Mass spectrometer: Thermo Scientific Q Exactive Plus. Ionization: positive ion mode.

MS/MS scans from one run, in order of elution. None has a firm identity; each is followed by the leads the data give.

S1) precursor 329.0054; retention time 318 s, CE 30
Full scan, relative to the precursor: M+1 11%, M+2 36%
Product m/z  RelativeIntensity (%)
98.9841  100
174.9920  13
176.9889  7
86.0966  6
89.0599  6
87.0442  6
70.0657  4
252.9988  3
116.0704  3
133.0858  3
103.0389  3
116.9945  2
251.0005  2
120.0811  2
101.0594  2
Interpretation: Best ion formula, uncertain: C9H19Cl3O4P+. What was isolated is the M+2 isotope of that ion.

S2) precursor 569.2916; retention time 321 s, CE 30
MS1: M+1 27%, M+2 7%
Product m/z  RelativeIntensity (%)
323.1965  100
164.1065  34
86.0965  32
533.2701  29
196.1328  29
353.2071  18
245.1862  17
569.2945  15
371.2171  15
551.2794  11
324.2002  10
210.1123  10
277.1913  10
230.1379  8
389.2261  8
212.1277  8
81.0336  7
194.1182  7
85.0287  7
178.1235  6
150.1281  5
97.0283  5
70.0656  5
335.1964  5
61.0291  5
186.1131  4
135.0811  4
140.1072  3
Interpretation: Neutral losses: 2 H2O to 533.2701, C12H20O10 to 245.1862. Small ions: 86.0965 C5H12N+, 85.0287 C4H5O2+, 81.0336 C5H5O+. Often a marker: 86.0965 (leucine or isoleucine immonium); isomers are possible.

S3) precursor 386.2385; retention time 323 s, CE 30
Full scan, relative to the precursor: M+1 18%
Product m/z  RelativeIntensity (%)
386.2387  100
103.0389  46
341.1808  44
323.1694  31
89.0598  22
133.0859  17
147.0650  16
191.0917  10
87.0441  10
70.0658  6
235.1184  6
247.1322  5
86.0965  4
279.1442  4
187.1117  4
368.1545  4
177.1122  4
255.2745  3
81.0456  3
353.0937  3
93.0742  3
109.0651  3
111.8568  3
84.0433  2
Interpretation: Neutral losses: C2H7N to 341.1808. Main product ions: 341.1808 C14H29O9+, 323.1694 C14H27O8+, 103.0389 C4H7O3+. C16H36NO9+; most likely C16H32O9 as [M+NH4]+. No structure assigned.

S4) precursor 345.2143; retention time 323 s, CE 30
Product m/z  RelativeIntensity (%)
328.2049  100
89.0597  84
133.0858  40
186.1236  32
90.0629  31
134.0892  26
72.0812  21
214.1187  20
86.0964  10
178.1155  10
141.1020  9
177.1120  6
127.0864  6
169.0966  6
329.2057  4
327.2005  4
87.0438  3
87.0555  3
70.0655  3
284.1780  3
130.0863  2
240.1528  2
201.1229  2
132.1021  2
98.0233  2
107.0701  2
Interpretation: Ion formula C15H29N4O5+; adduct and structure open. A better scan would help confirm this. The spectrum may be mixed.

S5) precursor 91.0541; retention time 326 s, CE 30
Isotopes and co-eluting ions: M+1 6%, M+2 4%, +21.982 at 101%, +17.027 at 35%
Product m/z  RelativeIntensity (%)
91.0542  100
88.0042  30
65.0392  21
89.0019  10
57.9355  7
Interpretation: Best ion formula, uncertain: C7H7+. A better scan would help confirm this.

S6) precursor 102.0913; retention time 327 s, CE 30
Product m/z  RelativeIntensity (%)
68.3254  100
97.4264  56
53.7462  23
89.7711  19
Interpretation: Best ion formula, uncertain: C5H12NO+. Another ion of the same compound would help confirm this. Some main peaks are unassigned, so the spectrum may be mixed. The spectrum may be mixed.

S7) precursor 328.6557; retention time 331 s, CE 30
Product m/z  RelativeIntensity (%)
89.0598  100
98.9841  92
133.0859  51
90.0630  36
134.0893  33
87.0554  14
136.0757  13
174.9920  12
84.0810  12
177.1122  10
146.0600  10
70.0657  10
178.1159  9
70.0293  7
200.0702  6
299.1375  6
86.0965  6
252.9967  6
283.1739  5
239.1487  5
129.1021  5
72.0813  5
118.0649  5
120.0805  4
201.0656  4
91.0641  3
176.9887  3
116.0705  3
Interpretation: Small ions: 89.0598 C4H9O2+, 87.0554 C3H7N2O+, 84.0810 C5H10N+, 70.0657 C4H8N+, 70.0293 C3H4NO+. Often a marker: 89.0598 (polyethylene glycol unit); isomers are possible. The spectrum may be mixed.

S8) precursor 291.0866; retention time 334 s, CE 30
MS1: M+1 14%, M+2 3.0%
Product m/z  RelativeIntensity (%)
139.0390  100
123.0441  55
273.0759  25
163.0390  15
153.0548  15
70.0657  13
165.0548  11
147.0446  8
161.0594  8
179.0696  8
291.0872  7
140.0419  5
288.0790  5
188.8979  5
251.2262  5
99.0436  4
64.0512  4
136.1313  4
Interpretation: Neutral losses: H2O to 273.0759. Small ions: 153.0548 C8H9O3+, 139.0390 C7H7O3+, 123.0441 C7H7O2+, 70.0657 C4H8N+.

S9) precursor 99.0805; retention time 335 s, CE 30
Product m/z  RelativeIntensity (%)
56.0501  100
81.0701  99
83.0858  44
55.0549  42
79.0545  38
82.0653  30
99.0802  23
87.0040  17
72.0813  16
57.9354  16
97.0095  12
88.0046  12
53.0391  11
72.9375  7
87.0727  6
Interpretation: Neutral losses: H2O to 81.0701. C6H11O+; most likely C6H10O as [M+H]+. No structure assigned. The spectrum may be mixed.

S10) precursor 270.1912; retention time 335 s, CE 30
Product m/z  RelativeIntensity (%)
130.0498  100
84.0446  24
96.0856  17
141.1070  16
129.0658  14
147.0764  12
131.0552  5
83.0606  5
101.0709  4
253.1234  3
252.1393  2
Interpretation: Best ion formula, uncertain: C11H28NO6+. The spectrum may be mixed.

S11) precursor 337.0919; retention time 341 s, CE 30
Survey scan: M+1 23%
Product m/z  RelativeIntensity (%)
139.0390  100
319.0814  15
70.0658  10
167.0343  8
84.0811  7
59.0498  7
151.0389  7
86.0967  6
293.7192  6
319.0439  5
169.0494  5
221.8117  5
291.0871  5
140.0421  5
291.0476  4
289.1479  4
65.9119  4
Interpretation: Neutral losses: H2O to 319.0814. Small ions: 139.0390 C7H7O3+, 86.0967 C5H12N+, 84.0811 C5H10N+, 70.0658 C4H8N+, 59.0498 C3H7O+. Ranked ion formulas (unconfirmed): C17H13N4O4+, score 0.13.

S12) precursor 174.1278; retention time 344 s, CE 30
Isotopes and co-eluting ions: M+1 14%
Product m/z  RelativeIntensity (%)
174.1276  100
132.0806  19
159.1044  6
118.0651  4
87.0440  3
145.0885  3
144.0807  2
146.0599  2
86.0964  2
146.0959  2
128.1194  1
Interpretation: Neutral losses: C3H6 to 132.0806, C4H8 to 118.0651. [M+H]+ of C12H15N; probably 2,2,4-Trimethyl-1,2-dihydroquinoline, CC1=CC(C)(C)Nc2ccccc21 or a near isomer.
Chance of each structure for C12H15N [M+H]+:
  42% 2,2,4-Trimethyl-1,2-dihydroquinoline, CC1=CC(C)(C)Nc2ccccc21
  58% something else

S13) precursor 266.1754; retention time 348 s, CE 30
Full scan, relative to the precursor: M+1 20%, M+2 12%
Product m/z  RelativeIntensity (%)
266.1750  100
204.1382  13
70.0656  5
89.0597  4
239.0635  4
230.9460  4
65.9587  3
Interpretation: Best ion formula, uncertain: C15H24NO3+.

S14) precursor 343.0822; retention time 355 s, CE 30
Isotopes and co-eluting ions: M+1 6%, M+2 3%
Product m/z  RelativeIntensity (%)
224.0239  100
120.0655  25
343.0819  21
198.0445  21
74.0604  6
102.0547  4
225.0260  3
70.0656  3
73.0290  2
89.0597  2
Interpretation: Small ions: 120.0655 C4H10NO3+, 74.0604 C3H8NO+.

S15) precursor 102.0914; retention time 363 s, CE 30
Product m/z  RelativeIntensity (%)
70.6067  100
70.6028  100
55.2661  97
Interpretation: Best ion formula, uncertain: C5H12NO+. Another ion of the same compound would help confirm this. Some main peaks are unassigned, so the spectrum may be mixed. The spectrum may be mixed.

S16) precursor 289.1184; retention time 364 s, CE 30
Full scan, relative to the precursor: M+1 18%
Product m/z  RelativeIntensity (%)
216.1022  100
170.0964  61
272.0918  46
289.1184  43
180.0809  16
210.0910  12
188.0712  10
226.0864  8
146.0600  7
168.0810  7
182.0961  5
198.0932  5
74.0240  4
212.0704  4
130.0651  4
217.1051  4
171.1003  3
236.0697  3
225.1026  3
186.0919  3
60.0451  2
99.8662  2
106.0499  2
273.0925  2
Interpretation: Neutral losses: NH3 to 272.0918. [M+H]+ of C15H16N2O4; best candidate, uncertain: O=C(O)CCC1NC(C(=O)O)Cc2c1[nH]c1ccccc21.
Chance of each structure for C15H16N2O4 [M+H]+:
  59% O=C(O)CCC1NC(C(=O)O)Cc2c1[nH]c1ccccc21
  4% O=C(O)CCC1(C(=O)O)NCCc2c1[nH]c1ccccc21
  37% something else

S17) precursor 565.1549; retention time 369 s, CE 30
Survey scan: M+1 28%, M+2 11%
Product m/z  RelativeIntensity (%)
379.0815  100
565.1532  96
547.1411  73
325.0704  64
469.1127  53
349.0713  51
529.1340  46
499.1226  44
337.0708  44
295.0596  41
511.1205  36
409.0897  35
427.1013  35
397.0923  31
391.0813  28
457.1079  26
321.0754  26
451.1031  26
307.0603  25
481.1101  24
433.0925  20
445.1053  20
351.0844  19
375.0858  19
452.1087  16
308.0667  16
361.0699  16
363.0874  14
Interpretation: Neutral losses: 2 H2O to 529.1340. Ion formula C26H29O14+; adduct and structure open.

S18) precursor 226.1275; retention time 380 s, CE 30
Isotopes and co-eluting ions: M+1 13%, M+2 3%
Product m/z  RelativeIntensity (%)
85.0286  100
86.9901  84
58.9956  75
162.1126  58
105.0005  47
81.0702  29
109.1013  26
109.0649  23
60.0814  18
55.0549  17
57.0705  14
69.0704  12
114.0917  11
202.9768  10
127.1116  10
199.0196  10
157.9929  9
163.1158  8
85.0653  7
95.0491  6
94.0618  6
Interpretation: Neutral losses: CH2O2 + H2O to 162.1126. Small ions: 162.1126 C7H16NO3+, 109.1013 C8H13+, 109.0649 C7H9O+, 81.0702 C6H9+, 60.0814 C3H10N+.

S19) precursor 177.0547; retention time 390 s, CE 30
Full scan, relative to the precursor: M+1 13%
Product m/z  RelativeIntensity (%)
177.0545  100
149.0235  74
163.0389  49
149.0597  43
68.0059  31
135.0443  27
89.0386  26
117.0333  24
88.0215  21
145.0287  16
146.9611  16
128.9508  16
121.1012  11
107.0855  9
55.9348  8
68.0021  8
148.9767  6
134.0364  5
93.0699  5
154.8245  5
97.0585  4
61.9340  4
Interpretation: Neutral losses: CO to 149.0597, C2H4 to 149.0235, C2H2O to 135.0443, C2H4O2 to 117.0333. Ion formula C10H9O3+; adduct and structure open.
Chance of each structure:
  23% IsoFerulic acid, COc1ccc(C=CC(=O)O)cc1O as [M+H-H2O]+
  10% Methyl caffeate, COC(=O)C=Cc1ccc(O)c(O)c1 as [M+H-H2O]+
  3% 4-phenyl-3,6-dioxabicyclo[3.1.0]hexan-2-one, O=C1OC(c2ccccc2)C2OC12 as [M+H]+
  64% something else
